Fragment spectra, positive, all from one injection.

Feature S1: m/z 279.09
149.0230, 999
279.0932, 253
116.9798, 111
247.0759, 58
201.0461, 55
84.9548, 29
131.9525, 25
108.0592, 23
No confident formula. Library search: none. Retention 20.3 min.

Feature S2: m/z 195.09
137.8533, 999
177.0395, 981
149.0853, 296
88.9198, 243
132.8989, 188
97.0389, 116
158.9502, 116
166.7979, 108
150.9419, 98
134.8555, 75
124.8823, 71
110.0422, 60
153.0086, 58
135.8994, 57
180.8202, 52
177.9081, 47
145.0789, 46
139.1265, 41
No confident formula. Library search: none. Retention 17.1 min.

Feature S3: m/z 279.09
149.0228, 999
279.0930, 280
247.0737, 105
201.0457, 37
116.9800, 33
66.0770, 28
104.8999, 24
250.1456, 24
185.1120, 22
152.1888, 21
No confident formula. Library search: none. Retention 17.3 min.

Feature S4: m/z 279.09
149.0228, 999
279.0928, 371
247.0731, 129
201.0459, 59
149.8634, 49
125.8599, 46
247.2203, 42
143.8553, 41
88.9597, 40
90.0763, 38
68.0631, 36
No confident formula. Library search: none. Retention 15.1 min.

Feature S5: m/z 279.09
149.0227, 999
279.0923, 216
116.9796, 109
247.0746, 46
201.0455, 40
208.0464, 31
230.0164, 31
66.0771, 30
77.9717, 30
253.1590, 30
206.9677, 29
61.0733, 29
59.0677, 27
No confident formula. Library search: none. Retention 21.3 min.

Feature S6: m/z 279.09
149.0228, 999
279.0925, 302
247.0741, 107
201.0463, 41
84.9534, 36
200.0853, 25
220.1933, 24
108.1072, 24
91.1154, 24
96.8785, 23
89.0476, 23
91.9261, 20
No confident formula. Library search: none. Retention 17.7 min.

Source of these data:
MS platform: LTQ Orbitrap XL
Study design: Non-target screening of polar organic contaminants in Swiss wastewater effluent using high resolution MS/MS.
Preparation in this study: LC-HRMS/MS on LTQ Orbitrap XL, positive electrospray ionization mode.
Material: wastewater effluent
Method: positive mode, LTQ Orbitrap XL
Dataset: Characterising Swiss Wastewater with HR-MS/MS 2014
